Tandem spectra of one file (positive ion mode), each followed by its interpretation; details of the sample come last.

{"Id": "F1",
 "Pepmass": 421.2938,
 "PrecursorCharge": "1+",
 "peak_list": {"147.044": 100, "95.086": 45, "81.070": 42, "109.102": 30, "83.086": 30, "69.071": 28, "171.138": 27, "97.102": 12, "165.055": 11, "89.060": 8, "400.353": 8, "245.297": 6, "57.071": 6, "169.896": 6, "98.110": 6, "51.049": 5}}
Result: Tentatively O=C(C=Cc1ccc(O)cc1)OC(CCCCCCO)CCCCCCCCCO or a related isomer (C25H40O5, [M+H]+). Confidence 0.51. Observed at 9.5 min.
Chance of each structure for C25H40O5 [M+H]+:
- 0.32 O=C(C=Cc1ccc(O)cc1)OC(CCCCCCO)CCCCCCCCCO
- 0.68 other
Peak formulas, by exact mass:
- 57.071: C4H9+
- 69.071: C5H9+
- 81.070: C6H9+
- 83.086: C6H11+
- 95.086: C7H11+
- 97.102: C7H13+
- 109.102: C8H13+
- 147.044: C9H7O2+
- 165.055: C9H9O3+
- 171.138: C10H19O2+

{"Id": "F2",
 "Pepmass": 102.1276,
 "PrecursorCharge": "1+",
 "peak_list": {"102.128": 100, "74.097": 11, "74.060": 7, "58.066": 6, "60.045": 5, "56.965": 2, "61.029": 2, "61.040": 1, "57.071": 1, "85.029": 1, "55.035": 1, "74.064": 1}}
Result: Likely Triethylamine, CCN(CC)CC (C6H15N, [M+H]+). Observed at 9.6 min.

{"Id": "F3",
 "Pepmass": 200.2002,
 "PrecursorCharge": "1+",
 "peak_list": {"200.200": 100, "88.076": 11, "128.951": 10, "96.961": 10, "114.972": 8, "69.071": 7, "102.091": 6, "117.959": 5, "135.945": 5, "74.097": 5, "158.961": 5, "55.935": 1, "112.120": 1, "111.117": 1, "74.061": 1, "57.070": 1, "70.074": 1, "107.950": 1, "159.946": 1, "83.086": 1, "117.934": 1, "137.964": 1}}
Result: Ion C12H26NO+, likely [M+H]+ of C12H25NO; structure open. Observed at 9.6 min.

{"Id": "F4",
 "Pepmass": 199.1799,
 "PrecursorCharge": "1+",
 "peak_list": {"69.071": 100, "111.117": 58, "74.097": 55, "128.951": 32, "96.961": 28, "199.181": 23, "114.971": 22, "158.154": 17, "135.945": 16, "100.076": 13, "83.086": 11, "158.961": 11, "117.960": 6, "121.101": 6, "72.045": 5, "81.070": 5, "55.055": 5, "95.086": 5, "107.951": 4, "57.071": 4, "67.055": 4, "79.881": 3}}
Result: Ion formula probably C11H23N2O+. Another ion of the same compound would help confirm this. Confidence 0.68. Observed at 9.6 min.
Peak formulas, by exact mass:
- 55.055: C4H7+
- 69.071: C5H9+
- 72.045: C3H6NO+
- 74.097: C4H12N+
- 81.070: C6H9+
- 83.086: C6H11+
- 95.086: C7H11+
- 100.076: C5H10NO+ (loss of C6H13N)
- 111.117: C8H15+ (loss of C3H8N2O)
- 121.101: C9H13+ (loss of C2H10N2O)
- 158.154: C9H20NO+ (loss of C2H3N)
- 199.181: precursor

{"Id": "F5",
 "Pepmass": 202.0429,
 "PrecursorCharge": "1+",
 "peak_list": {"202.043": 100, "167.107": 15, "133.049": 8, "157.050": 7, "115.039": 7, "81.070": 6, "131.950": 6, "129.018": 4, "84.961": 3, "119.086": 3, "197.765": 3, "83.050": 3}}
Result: Not annotated. Observed at 9.5 min.

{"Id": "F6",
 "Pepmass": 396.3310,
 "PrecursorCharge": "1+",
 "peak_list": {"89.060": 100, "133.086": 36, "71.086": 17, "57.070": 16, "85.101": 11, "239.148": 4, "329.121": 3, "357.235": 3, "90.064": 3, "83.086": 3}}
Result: Tentatively 2-[2-[2-[2-(2-decoxyethoxy)ethoxy]ethoxy]ethoxy]ethanol, CCCCCCCCCCOCCOCCOCCOCCOCCO or a related isomer (C20H42O6, [M+NH4]+). Class: Organooxygen compounds. Confidence 0.51. Observed at 9.5 min.
Chance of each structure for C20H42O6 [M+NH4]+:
- 0.51 2-[2-[2-[2-(2-decoxyethoxy)ethoxy]ethoxy]ethoxy]ethanol, CCCCCCCCCCOCCOCCOCCOCCOCCO
- 0.06 CCCCC(C)CCCCOCCOCCOCCOCCOCCO
- 0.05 CCCCCCC(C)CCOCCOCCOCCOCCOCCO
- 0.04 CC(C)CCCCCCCOCCOCCOCCOCCOCCO
- 0.04 CCCCCC(C)CCCOCCOCCOCCOCCOCCO
- 0.30 other
Peak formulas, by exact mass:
- 57.070: C4H9+
- 71.086: C5H11+
- 85.101: C6H13+
- 89.060: C4H9O2+
- 133.086: C6H13O3+
- 239.148: C10H23O6+

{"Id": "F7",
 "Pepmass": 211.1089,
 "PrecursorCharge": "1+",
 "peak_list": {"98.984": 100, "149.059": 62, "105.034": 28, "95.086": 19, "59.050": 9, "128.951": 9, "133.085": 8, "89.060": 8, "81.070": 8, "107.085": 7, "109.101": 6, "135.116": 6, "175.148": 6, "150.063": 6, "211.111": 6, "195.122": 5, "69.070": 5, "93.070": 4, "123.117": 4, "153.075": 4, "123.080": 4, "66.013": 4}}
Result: Ion C8H20O4P+, likely [M+H]+ of C8H19O4P; structure open. Class: Organic phosphoric acids and derivatives. Confidence 0.79. Observed at 9.5 min.
Chance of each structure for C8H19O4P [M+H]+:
- 0.17 Di-n-butyl phosphate, CCCCOP(=O)(O)OCCCC
- 0.09 Octyl dihydrogen phosphate, CCCCCCCCOP(=O)(O)O
- 0.04 2-Ethylhexyl dihydrogen phosphate, CCCCC(CC)COP(=O)(O)O
- 0.70 other
Peak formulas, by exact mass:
- 59.050: C3H7O+
- 69.070: C5H9+
- 81.070: C6H9+
- 93.070: C7H9+
- 95.086: C7H11+
- 98.984: H4O4P+
- 107.085: C8H11+
- 109.101: C8H13+
- 123.080: C8H11O+ (loss of H9O3P)
- 211.111: precursor

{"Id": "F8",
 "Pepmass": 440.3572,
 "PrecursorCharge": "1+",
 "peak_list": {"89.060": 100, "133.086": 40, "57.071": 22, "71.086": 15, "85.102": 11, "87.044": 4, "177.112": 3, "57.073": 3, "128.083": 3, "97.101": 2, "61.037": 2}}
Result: Tentatively CCCCCCCCCCOCCOCCOCCOCCOCCOCCO or a related isomer (C22H46O7, [M+NH4]+). Confidence 0.62. Observed at 9.5 min.
Chance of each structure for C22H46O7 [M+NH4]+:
- 0.62 CCCCCCCCCCOCCOCCOCCOCCOCCOCCO
- 0.06 CC(C)CCCCCCCOCCOCCOCCOCCOCCOCCO
- 0.32 other
Peak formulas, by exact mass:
- 57.071: C4H9+
- 71.086: C5H11+
- 85.102: C6H13+
- 87.044: C4H7O2+
- 89.060: C4H9O2+
- 133.086: C6H13O3+

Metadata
The study covers: Bacteria, Fungi
Instrument: Q Exactive Plus
Setting: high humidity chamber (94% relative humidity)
Material: building material coupon swab
Project: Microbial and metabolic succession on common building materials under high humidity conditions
